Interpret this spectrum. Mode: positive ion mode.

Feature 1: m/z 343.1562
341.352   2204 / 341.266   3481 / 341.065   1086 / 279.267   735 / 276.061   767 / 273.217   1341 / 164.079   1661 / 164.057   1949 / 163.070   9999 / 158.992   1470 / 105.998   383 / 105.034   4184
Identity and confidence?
The ion is C20H23O5+. Much of the strong signal is not assigned to this ion. RT 8.9 min.

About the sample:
Sample origin: Homo sapiens
MS platform: maXis
This injection: extract: 80% methanol; method: reverse phase C18, positive ESI, maXis II; clinical group: deceased; treatment: decomposition of donor body outdoors; material: skin swab
Project: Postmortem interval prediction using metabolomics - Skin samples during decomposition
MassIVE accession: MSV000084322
